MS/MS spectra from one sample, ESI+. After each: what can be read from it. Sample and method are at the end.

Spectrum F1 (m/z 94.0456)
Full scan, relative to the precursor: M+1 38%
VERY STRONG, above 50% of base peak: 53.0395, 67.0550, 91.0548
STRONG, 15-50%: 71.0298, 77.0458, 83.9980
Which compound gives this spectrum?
No confident formula. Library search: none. Observed at 666 s. Energy setting: 55.

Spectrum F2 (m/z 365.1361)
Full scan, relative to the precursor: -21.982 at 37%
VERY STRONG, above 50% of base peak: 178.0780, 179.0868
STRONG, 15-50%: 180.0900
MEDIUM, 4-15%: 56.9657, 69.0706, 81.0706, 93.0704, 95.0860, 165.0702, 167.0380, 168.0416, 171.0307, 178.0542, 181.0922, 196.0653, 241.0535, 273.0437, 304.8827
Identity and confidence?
Fragments with one fitting formula: 95.0860 C7H11+, 93.0704 C7H9+, 81.0706 C6H9+, 69.0706 C5H9+. No confident formula. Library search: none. Observed at 666 s. Energy setting: 55.

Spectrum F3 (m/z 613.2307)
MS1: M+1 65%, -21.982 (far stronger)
VERY STRONG, above 50% of base peak: 178.0778 [C14H10+•], 179.0860 [C14H11+]
STRONG, 15-50%: 180.0891
MEDIUM, 4-15%: 134.0605 [C8H8NO+]
What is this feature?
Ion formula probably C36H34N2NaO6+. Estimated probability 0.70. Observed at 667 s. Energy setting: 55.
Candidates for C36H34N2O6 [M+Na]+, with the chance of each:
Fmoc-Lys(Fmoc)-OH, O=C(NCCCCC(NC(=O)OCC1c2ccccc2-c2ccccc21)C(=O)O)OCC1c2ccccc2-c2ccccc21, p=0.49
none of these, p=0.51

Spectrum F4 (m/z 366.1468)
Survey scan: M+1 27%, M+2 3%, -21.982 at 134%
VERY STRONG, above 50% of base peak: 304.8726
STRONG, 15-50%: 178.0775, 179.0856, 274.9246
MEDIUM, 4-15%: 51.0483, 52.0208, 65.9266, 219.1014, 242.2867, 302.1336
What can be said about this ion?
The ion is C23H21NNaO2+. Another ion of the same compound would help confirm this. Some main peaks are unassigned, so the spectrum may be mixed. Observed at 668 s. Energy setting: 55.

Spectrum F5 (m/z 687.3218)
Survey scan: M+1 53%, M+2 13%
VERY STRONG, above 50% of base peak: 105.0704 [C8H9+], 179.0858 [C14H11+]
STRONG, 15-50%: 178.0779 [C14H10+•]
MEDIUM, 4-15%: 180.0891
Which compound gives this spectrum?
Likely formula C23H21NO2 ([2M+H]+, ion C46H43N2O4+). Another ion of the same compound would help confirm this. Estimated probability 0.84. Observed at 668 s. Energy setting: 55.

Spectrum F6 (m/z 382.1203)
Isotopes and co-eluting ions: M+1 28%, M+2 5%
VERY STRONG, above 50% of base peak: 178.0778 [C14H10+•], 179.0860 [C14H11+]
STRONG, 15-50%: 86.0970 [C5H12N+], 144.0810 [C10H10N+], 192.0207, 223.0926, 293.3428, 304.8803, 376.7813
MEDIUM, 4-15%: 59.0557, 87.0506
What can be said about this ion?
Likely formula C23H21NO2 ([M+K]+, ion C23H21KNO2+). Another ion of the same compound would help confirm this. Estimated probability 0.71. Observed at 668 s. Energy setting: 55.

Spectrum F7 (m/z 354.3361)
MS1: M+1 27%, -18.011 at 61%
VERY STRONG, above 50% of base peak: 55.0551 [C4H7+], 57.0707 [C4H9+], 67.0550 [C5H7+], 69.0706 [C5H9+], 71.0863 [C5H11+], 81.0706 [C6H9+], 83.0862 [C6H11+], 95.0861 [C7H11+], 179.0858
STRONG, 15-50%: 77.0424, 79.0549 [C6H7+], 91.0580, 93.0372, 93.0705 [C7H9+], 97.1017 [C7H13+], 109.1016 [C8H13+], 119.0858 [C9H11+], 178.0779
Which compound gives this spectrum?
Likely formula C22H40O2 ([M+NH4]+, ion C22H44NO2+). Estimated probability 0.84. Observed at 668 s. Energy setting: 55.

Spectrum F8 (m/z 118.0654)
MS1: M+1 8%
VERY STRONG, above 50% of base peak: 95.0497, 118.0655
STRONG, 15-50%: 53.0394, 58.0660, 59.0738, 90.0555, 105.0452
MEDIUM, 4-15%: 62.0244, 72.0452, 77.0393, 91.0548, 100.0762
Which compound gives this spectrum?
Ion formula probably C8H8N+. Observed at 668 s. Energy setting: 55.

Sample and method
Species: Bacteroides thetaiotaomicron
Mass spectrometer: Thermo Q-Exactive HF
Preparation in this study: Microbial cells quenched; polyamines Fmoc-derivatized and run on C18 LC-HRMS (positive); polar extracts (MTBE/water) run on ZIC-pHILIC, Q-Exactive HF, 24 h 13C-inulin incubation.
Run details: strain: ATCC 29148; time: 24 h; treatment: 13C-labelled inulin tracer; material: microbial cells; method: Fmoc-derivatization-LC-HRMS
Data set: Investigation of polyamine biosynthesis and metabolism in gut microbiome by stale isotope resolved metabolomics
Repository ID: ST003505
